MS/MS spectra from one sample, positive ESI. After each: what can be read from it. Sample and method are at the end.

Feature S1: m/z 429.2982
strong (>30%): 411.2884 [C27H39O3+] 412.2919
medium (5-30%): 69.0702 [C5H9+] 81.0700 [C6H9+] 93.0699 [C7H9+] 95.0855 [C7H11+] 97.1012 [C7H13+] 105.0699 [C8H9+] 107.0855 [C8H11+] 109.1012 [C8H13+] 121.1012 122.0270 123.1168 [C9H15+] 125.0961 [C8H13O+] 130.0498 133.1010 [C10H13+] 135.0804 [C9H11O+] 145.1012 [C11H13+] 147.1167 [C11H15+] 149.0960 [C10H13O+] 157.1012 [C12H13+] 159.1169 [C12H15+] 164.0374 171.1166 [C13H15+] 173.1325 [C13H17+] 175.1118 [C12H15O+] 199.1480 [C15H19+] 251.1791 [C19H23+] 267.1741 [C19H23O+] 269.1893 [C19H25O+] 285.1847 [C19H25O2+] 295.2052 [C21H27O+] 341.2473 [C23H33O2+] 393.2783 [C27H37O2+] 394.2821 429.3045 [precursor]
ID: Ion formula probably C27H41O4+. Eluted at 4.9 min.

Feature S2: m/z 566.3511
strong (>30%): 122.0270 [C3H8NO2S+] 164.0377 [C5H10NO3S+] 349.2892 [C26H37+] 367.2998 [C26H39O+]
medium (5-30%): 76.0218 [C2H6NS+] 81.0701 [C6H9+] 93.0699 [C7H9+] 95.0856 [C7H11+] 105.0700 [C8H9+] 107.0857 [C8H11+] 109.1014 [C8H13+] 111.0804 [C7H11O+] 118.0321 [C4H8NOS+] 119.0855 [C9H11+] 121.1012 130.0498 [C5H8NO3+] 133.1011 [C10H13+] 135.1168 [C10H15+] 145.1013 [C11H13+] 146.0269 [C5H8NO2S+] 147.1168 [C11H15+] 149.1325 [C11H17+] 159.1169 [C12H15+] 161.1326 [C12H17+] 173.1326 [C13H17+] 175.1481 [C13H19+] 185.1326 [C14H17+] 187.1482 [C14H19+] 199.1483 [C15H19+] 201.1637 [C15H21+] 213.1639 [C16H21+] 215.1797 [C16H23+] 239.1794 [C18H23+] 253.1949 [C19H25+] 350.2926 368.3032
ID: Ion C31H52NO6S+, likely [M+H]+ of C31H51NO6S; structure open. Eluted at 4.9 min.
Possible structures for C31H51NO6S [M+H]+ (probability): CCC1C(O)C2C3CCC(C(C)CCC(=O)SCC(NC(C)=O)C(=O)O)C3(C)CCC2C2(C)CCC(O)CC12 (in silico) (11%) | CC(=O)NC(CSCCC(=O)CCC(C)C1CCC2C3C(O)CC4CC(O)CCC4(C)C3CCC12C)C(=O)O (in silico) (5%) | something else (84%)

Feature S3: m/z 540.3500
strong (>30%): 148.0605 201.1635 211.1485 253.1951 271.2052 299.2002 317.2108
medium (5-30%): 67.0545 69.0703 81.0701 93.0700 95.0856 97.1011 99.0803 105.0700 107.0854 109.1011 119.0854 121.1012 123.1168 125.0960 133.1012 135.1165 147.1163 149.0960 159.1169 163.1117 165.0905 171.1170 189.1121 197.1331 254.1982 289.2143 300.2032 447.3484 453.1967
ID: By mass alone: 171.1170 C13H15+, 159.1169 C12H15+, 147.1163 C11H15+, 135.1165 C10H15+, 133.1012 C10H13+, 123.1168 C9H15+, 119.0854 C9H11+, 109.1011 C8H13+, 107.0854 C8H11+, 105.0700 C8H9+, 97.1011 C7H13+, 95.0856 C7H11+, 93.0700 C7H9+, 81.0701 C6H9+, 69.0703 C5H9+, 67.0545 C5H7+. Eluted at 4.7 min.

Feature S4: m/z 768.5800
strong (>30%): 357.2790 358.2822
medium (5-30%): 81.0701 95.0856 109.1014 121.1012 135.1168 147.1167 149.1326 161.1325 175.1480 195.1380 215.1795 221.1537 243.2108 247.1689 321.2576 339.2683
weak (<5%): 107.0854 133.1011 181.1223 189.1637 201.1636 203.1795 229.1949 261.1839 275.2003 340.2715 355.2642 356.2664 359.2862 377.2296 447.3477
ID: Ion formula probably C48H79O7+. What was isolated is the M+1 isotope of that ion. Eluted at 5.0 min.

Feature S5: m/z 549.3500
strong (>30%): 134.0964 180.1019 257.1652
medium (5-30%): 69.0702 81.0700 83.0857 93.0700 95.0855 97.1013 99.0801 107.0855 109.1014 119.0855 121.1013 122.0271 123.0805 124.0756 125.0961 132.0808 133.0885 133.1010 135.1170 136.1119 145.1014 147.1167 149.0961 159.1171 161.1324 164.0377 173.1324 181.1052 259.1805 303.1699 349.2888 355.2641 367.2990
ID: By mass alone: 173.1324 C13H17+, 161.1324 C12H17+, 159.1171 C12H15+, 147.1167 C11H15+, 145.1014 C11H13+, 136.1119 C9H14N+, 135.1170 C10H15+, 134.0964 C9H12N+, 133.1010 C10H13+, 132.0808 C9H10N+, 119.0855 C9H11+, 109.1014 C8H13+, 107.0855 C8H11+, 97.1013 C7H13+, 95.0855 C7H11+, 93.0700 C7H9+, 83.0857 C6H11+, 81.0700 C6H9+, 69.0702 C5H9+. Eluted at 4.9 min.

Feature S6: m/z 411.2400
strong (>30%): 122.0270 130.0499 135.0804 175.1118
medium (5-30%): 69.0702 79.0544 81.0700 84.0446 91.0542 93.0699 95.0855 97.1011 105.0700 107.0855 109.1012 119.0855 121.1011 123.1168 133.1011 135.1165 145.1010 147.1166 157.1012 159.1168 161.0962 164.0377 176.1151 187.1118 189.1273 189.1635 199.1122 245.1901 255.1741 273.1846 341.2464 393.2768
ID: By mass alone: 159.1168 C12H15+, 157.1012 C12H13+, 147.1166 C11H15+, 145.1010 C11H13+, 135.1165 C10H15+, 133.1011 C10H13+, 130.0499 C5H8NO3+, 123.1168 C9H15+, 119.0855 C9H11+, 109.1012 C8H13+, 107.0855 C8H11+, 105.0700 C8H9+, 97.1011 C7H13+, 95.0855 C7H11+, 93.0699 C7H9+, 91.0542 C7H7+, 84.0446 C4H6NO+, 81.0700 C6H9+, 79.0544 C6H7+, 69.0702 C5H9+. Eluted at 4.9 min.

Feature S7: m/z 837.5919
strong (>30%): 325.2523 [C23H33O+] 371.2581 [C24H35O3+] 395.2944 [C27H39O2+] 413.3048 [C27H41O3+]
medium (5-30%): 97.1012 [C7H13+] 109.1013 [C8H13+] 143.1067 [C8H15O2+] 145.1012 [C11H13+] 147.1167 [C11H15+] 159.1167 [C12H15+] 197.1328 [C15H17+] 213.1636 [C16H21+] 253.1947 [C19H25+] 326.2552 335.2366 [C24H31O+] 353.2471 [C24H33O2+] 354.2513 372.2615 389.2689 [C24H37O4+] 396.2979 411.2904 [C27H39O3+] 412.2923 414.3082 429.2999 [C27H41O4+] 430.3030 431.3153 [C27H43O4+] 432.3195
weak (<5%): 95.0855 [C7H11+] 165.1278 [C11H17O+] 233.1539 [C15H21O2+] 269.1900 [C19H25O+] 307.2411 [C23H31+] 377.2845 [C27H37O+] 390.2715 449.2509 [C25H37O7+] 451.1899 [C30H27O4+]
ID: Ion formula probably C51H81O9+. Eluted at 4.8 min.

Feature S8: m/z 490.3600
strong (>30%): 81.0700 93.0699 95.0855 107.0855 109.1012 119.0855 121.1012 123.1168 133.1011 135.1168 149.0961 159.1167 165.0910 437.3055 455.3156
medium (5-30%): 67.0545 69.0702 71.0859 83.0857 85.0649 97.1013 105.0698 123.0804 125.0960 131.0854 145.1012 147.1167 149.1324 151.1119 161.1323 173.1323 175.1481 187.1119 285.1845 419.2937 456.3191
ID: By mass alone: 173.1323 C13H17+, 161.1323 C12H17+, 159.1167 C12H15+, 149.1324 C11H17+, 147.1167 C11H15+, 145.1012 C11H13+, 135.1168 C10H15+, 133.1011 C10H13+, 131.0854 C10H11+, 123.1168 C9H15+, 119.0855 C9H11+, 109.1012 C8H13+, 107.0855 C8H11+, 105.0698 C8H9+, 97.1013 C7H13+, 95.0855 C7H11+, 93.0699 C7H9+, 83.0857 C6H11+, 81.0700 C6H9+, 71.0859 C5H11+, 69.0702 C5H9+, 67.0545 C5H7+. Eluted at 5.1 min.

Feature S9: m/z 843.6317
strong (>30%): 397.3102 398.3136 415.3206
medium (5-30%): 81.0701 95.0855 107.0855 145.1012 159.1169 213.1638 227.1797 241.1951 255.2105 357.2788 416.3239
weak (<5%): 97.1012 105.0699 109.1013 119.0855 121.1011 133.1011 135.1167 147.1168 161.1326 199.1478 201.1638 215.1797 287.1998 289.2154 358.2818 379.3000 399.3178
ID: By mass alone: 159.1169 C12H15+, 145.1012 C11H13+, 107.0855 C8H11+, 95.0855 C7H11+, 81.0701 C6H9+. Eluted at 5.0 min.

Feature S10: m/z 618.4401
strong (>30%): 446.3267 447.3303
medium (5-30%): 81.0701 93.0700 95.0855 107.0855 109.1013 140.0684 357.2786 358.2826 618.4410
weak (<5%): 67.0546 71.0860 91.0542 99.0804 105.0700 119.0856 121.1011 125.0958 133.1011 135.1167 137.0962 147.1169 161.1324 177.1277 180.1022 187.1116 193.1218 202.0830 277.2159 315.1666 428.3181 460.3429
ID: By mass alone: 109.1013 C8H13+, 107.0855 C8H11+, 95.0855 C7H11+, 93.0700 C7H9+, 81.0701 C6H9+. Formula candidates: C36H60NO7+, score 0.09. Eluted at 4.9 min.

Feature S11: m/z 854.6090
strong (>30%): 371.2581 [C24H35O3+] 395.2944 [C27H39O2+] 413.3048 [C27H41O3+] 431.3152 [C27H43O4+] 449.3260 [C27H45O5+]
medium (5-30%): 97.1012 [C7H13+] 143.1065 [C8H15O2+] 147.1167 [C11H15+] 213.1638 [C16H21+] 253.1948 [C19H25+] 325.2523 [C23H33O+] 326.2558 353.2477 [C24H33O2+] 372.2612 377.2836 [C27H37O+] 389.2685 [C24H37O4+] 390.2718 396.2980 411.2911 [C27H39O3+] 412.2926 [C19H42NO8+] 414.3082 429.2977 [C27H41O4+] 430.3022 432.3186 450.3293 466.3512 [C27H48NO5+] 467.2771 [C29H39O5+]
weak (<5%): 125.0963 145.1010 [C11H13+] 159.1166 233.1534 251.1801 287.2000 [C19H27O2+] 295.2043 313.2153 [C21H29O2+] 406.2961 [C24H40NO4+]
ID: Ion formula probably C51H84NO9+. This ion alone may not settle the call. Eluted at 4.8 min.

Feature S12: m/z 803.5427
strong (>30%): 293.2110 [C18H29O3+] 321.1824 [C20H26NaO2+] 413.2662 485.3244 486.3302 [C28H47NaO5+•] 487.3350
medium (5-30%): 67.0547 [C5H7+] 81.0703 [C6H9+] 91.0542 [C7H7+] 93.0701 [C7H9+] 95.0854 [C7H11+] 107.0852 [C8H11+] 109.1019 [C8H13+] 119.0857 [C9H11+] 121.0646 [C8H9O+] 121.1013 125.0963 [C8H13O+] 133.1010 [C10H13+] 140.0684 147.1168 [C11H15+] 151.0752 [C9H11O2+] 151.1120 [C10H15O+] 159.1171 [C12H15+] 173.1330 [C13H17+] 180.1020 253.1948 [C19H25+] 275.1977 [C16H28NaO2+] 277.2155 282.2796 294.2140 322.1864 339.1935 397.3100 414.2711 487.2650 [C26H40NaO7+] 488.3051
ID: Ion formula probably C48H76NaO8+. This scan alone may not settle the call. Eluted at 5.0 min.

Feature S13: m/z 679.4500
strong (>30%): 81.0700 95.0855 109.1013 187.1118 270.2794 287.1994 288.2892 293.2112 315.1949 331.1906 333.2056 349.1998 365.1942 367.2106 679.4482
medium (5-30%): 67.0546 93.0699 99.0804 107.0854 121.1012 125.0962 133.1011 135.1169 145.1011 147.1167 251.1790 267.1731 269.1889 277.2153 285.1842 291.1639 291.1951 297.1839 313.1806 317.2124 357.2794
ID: By mass alone: 147.1167 C11H15+, 145.1011 C11H13+, 135.1169 C10H15+, 133.1011 C10H13+, 109.1013 C8H13+, 107.0854 C8H11+, 95.0855 C7H11+, 93.0699 C7H9+, 81.0700 C6H9+, 67.0546 C5H7+. Eluted at 4.9 min.

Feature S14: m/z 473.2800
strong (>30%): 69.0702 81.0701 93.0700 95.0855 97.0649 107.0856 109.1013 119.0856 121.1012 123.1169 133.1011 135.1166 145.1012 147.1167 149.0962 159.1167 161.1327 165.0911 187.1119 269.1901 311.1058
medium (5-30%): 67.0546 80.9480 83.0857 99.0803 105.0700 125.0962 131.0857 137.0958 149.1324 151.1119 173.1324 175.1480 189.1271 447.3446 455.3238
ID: By mass alone: 173.1324 C13H17+, 161.1327 C12H17+, 159.1167 C12H15+, 149.1324 C11H17+, 147.1167 C11H15+, 145.1012 C11H13+, 135.1166 C10H15+, 133.1011 C10H13+, 131.0857 C10H11+, 123.1169 C9H15+, 119.0856 C9H11+, 109.1013 C8H13+, 107.0856 C8H11+, 105.0700 C8H9+, 95.0855 C7H11+, 93.0700 C7H9+, 83.0857 C6H11+, 81.0701 C6H9+, 69.0702 C5H9+, 67.0546 C5H7+. Formula candidates: C30H37N2O3+, score 0.19. Eluted at 5.0 min.

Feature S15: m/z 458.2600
strong (>30%): 69.0703 [C5H9+] 81.0700 [C6H9+] 93.0699 [C7H9+] 95.0856 [C7H11+] 107.0855 [C8H11+] 109.1012 [C8H13+] 121.1012 122.0270 [C3H8NO2S+] 135.1168 [C10H15+] 149.0962 [C10H13O+] 164.0377 [C5H10NO3S+] 277.2159 [C18H29O2+]
medium (5-30%): 67.0546 [C5H7+] 83.0857 [C6H11+] 97.1012 [C7H13+] 105.0700 [C8H9+] 118.0322 [C4H8NOS+] 119.0855 [C9H11+] 123.1167 [C9H15+] 125.0961 [C8H13O+] 130.0500 [C5H8NO3+] 133.1012 [C10H13+] 137.0961 [C9H13O+] 145.1011 [C11H13+] 146.0272 [C5H8NO2S+] 147.1167 [C11H15+] 149.1325 [C11H17+] 151.1119 [C10H15O+] 159.1171 [C12H15+] 161.1324 [C12H17+] 165.0909 [C10H13O2+] 173.1326 [C13H17+] 189.1118 [C9H17O4+] 189.1274 [C13H17O+] 278.2193 441.2554 [C23H39NO5S+•]
ID: Ion C23H40NO6S+, likely [M+H]+ of C23H39NO6S; structure open. Eluted at 4.7 min.
Possible structures for C23H39NO6S [M+H]+ (probability): CCCCCC=CC(CC(=O)CCCCCCCC(=O)O)SCC(NC(C)=O)C(=O)O (in silico) (13%) | something else (87%)

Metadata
Species: Rattus norvegicus
Acquired on: Q Exactive
Preparation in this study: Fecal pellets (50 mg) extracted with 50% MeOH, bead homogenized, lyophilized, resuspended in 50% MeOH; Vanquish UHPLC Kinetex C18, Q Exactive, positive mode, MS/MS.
Material: feces
Study: ONR RatStudy
Keywords: Sleep Deprivation
